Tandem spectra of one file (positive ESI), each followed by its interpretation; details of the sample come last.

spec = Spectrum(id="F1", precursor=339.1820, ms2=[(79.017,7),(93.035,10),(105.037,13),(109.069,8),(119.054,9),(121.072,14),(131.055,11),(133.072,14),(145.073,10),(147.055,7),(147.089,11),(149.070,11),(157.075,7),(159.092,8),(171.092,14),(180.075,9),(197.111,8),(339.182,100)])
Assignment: Tentative composition C19H23N4O2+. Retention time: 243 s.

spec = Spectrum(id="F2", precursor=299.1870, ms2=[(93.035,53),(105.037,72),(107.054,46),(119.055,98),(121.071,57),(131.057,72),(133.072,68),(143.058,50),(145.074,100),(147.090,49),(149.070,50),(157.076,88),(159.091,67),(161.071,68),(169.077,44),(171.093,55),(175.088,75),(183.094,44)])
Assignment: Small ions: 157.076 C10H9N2+. Retention time: 243 s.

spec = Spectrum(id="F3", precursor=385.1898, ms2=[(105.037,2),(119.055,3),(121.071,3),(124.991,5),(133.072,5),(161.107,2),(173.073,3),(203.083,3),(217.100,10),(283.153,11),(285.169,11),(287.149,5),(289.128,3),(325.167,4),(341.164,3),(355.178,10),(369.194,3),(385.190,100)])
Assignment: Precursor loses CH2O to 355.178, C2H4O2 to 325.167. Small ions: 161.107 C10H13N2+. Retention time: 254 s.

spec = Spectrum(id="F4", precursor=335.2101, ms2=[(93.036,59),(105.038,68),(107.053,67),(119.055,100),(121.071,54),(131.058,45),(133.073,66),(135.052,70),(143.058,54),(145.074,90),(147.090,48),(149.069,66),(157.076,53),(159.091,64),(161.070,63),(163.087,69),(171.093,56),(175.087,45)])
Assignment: Small ions: 157.076 C10H9N2+. Retention time: 255 s.

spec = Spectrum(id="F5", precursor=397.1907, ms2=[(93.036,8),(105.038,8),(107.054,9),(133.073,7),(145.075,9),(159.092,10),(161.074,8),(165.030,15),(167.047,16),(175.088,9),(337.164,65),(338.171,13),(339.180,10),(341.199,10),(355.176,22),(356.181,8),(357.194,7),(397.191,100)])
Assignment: Unassigned. Retention time: 255 s.

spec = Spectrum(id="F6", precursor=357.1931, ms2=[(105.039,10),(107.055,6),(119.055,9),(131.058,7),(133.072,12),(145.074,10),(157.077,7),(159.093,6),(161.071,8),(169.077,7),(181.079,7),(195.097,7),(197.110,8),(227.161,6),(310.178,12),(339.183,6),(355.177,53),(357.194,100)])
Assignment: Likely iron adduct ion: FeC15H36NO3Na+. This scan alone may not settle the call. Retention time: 256 s.

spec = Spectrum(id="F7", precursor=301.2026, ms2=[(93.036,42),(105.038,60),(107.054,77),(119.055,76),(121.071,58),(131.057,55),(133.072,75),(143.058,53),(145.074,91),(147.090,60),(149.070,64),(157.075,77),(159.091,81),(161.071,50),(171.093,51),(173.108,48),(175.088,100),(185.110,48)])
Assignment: No confident match or formula. Retention time: 261 s.

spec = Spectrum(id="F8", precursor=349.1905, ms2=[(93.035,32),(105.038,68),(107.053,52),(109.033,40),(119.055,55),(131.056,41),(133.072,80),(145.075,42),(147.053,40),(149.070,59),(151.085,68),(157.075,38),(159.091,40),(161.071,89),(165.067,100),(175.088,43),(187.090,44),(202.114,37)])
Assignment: No confident match or formula. Retention time: 261 s.

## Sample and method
Sample origin: Sarcophyton glaucum
Acquired on: maXis
Study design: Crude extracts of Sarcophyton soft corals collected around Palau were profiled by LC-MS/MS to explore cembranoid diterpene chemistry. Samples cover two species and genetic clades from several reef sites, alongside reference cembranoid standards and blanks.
Sample: extract: dichloromethane-methanol (1:1); method: C18 reverse phase, ESI positive, maXis; strain: S. glaucum clade D; material: soft coral crude extract; latitude and longitude as deposited: 7.70 N, 134.56 E
Title: Sarcophyton coral samples from Palau
Repository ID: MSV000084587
